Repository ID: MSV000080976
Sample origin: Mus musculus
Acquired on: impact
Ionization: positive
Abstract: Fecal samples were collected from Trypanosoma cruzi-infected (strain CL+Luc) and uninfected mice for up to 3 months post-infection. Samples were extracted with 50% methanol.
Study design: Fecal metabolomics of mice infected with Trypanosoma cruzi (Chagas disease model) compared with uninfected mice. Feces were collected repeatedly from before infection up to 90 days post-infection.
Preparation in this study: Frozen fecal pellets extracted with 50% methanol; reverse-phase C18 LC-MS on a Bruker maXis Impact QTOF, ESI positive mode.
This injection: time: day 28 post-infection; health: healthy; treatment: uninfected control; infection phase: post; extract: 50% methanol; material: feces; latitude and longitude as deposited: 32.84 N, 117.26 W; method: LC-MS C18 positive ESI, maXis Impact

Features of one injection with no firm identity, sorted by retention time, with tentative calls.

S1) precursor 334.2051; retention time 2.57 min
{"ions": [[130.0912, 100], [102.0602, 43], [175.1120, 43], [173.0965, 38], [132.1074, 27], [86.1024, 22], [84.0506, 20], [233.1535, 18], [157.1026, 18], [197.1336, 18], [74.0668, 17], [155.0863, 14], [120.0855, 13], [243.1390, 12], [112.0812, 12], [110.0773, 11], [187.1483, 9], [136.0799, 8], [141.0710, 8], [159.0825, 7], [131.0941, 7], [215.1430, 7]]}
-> By mass alone: 157.1026 C12H13+, 141.0710 C11H9+.

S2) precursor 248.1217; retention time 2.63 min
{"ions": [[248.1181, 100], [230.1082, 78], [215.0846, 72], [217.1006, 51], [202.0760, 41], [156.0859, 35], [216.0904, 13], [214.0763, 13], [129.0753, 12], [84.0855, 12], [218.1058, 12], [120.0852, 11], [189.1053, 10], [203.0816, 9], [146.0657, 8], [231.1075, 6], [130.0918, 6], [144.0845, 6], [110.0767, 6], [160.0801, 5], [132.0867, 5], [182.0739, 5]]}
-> Likely metal adduct ion.

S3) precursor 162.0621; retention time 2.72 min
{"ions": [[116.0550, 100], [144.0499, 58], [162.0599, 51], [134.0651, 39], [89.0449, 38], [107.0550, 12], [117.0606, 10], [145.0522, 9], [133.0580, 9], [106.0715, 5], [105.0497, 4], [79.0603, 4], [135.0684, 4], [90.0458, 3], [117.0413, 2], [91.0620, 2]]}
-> C6H12NO2S+; most likely C6H11NO2S as [M+H]+. No structure assigned.
Fragment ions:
- 116.0550 C5H10NS+ (loss of CH2O2)
- 134.0651 C5H12NOS+ (loss of CO)
- 144.0499 C6H10NOS+ (loss of H2O)
- 162.0599 C6H12NO2S+ (precursor)

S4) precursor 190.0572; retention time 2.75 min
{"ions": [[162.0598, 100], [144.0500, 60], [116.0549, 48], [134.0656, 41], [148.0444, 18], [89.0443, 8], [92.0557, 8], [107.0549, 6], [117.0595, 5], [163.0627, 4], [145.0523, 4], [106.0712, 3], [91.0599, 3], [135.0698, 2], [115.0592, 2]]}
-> Reads as aluminium adduct ion (AlC10H11O2+).

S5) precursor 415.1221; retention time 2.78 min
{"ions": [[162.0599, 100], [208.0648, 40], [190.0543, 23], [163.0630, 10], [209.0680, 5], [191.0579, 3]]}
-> Ranked ion formulas (unconfirmed): C14H27N2O8S2+, score 0.15.

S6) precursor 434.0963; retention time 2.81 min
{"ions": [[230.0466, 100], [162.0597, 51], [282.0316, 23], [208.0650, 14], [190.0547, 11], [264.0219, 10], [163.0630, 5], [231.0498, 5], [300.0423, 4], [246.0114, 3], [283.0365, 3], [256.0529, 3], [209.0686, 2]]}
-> Ranked ion formulas (unconfirmed): C15H21N3O10P+, score 0.12.

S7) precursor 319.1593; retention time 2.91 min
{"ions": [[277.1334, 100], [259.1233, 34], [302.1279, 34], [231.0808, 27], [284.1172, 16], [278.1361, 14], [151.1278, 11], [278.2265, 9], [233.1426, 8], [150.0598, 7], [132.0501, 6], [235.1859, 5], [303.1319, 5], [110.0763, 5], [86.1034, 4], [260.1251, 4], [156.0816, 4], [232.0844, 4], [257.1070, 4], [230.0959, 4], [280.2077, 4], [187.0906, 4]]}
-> Likely metal adduct ion.

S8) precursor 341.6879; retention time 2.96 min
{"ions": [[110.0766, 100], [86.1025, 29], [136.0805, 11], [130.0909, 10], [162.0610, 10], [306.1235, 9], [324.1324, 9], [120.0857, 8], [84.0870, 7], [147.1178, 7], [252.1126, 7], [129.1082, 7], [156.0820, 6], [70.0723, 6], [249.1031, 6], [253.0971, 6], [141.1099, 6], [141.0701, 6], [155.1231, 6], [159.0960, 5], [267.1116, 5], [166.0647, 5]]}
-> Unknown.

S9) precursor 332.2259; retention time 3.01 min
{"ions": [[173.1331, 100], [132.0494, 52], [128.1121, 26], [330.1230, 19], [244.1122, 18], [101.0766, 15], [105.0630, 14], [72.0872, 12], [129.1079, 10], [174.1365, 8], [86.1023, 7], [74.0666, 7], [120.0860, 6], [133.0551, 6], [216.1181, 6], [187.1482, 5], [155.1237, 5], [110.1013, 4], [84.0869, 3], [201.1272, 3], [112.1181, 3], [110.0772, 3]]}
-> Tentative composition C20H30NO3+. This spectrum alone may not be enough to confirm it. Much of the strong signal is not assigned to this ion.

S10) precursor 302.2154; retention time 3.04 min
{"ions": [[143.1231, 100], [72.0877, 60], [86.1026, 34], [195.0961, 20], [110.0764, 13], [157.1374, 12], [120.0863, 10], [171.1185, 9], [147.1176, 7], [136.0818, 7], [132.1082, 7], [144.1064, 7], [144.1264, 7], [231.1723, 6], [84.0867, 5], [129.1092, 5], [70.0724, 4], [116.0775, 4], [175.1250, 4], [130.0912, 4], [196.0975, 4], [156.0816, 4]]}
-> By mass alone: 171.1185 C13H15+.

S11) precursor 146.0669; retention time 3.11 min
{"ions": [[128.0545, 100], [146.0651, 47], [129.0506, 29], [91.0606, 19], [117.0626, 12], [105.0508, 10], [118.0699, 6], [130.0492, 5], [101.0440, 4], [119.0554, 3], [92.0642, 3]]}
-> C6H12NOS+; most likely C6H11NOS as [M+H]+. No structure assigned.
Fragment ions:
- 101.0440 C5H9S+ (loss of CH3NO)
- 118.0699 C5H12NS+ (loss of CO)
- 128.0545 C6H10NS+ (loss of H2O)
- 146.0651 C6H12NOS+ (precursor)

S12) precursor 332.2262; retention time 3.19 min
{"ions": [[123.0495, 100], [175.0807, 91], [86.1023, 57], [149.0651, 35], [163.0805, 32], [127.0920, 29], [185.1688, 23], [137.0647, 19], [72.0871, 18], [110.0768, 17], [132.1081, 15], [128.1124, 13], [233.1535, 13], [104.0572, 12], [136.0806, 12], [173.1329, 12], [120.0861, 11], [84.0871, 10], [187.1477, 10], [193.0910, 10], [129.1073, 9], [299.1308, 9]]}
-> Tentative composition C20H30NO3+. This spectrum alone may not be enough to confirm it. Much of the strong signal is not assigned to this ion.

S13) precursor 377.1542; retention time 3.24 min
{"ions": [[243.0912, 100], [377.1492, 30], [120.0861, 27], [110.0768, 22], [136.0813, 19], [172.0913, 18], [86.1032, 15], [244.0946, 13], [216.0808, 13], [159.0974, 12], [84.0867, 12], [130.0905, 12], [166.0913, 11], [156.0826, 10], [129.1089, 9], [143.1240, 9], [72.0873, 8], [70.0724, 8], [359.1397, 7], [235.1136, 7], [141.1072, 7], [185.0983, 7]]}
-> Ranked ion formulas (unconfirmed): C20H23F2N2OS+, score 0.90. The first would be C20H22F2N2OS as [M+H]+. Assuming C20H23F2N2OS+: fragments: 359.1397 C20H21F2N2S+, 235.1136 C17H15O+, 185.0983 C13H13O+, 143.1240 C9H16F+, 141.1072 C9H14F+, 129.1089 C8H14F+, 120.0861 C5H14NS+, 110.0768 C4H10F2N+.

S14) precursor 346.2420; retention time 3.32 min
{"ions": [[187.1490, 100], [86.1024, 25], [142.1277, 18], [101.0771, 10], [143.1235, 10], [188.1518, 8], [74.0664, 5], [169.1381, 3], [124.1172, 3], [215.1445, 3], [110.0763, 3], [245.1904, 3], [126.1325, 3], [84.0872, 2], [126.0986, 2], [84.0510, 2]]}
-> Tentative composition C21H32NO3+. A better scan would help confirm this.
Fragment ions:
- 187.1490 C14H19+

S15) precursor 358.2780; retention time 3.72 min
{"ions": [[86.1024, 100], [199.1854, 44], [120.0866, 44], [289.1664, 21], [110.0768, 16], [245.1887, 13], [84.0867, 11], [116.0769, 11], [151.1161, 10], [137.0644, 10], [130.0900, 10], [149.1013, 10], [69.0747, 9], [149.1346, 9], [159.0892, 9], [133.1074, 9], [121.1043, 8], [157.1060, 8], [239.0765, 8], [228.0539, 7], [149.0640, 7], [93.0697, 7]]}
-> By mass alone: 149.1346 C11H17+.
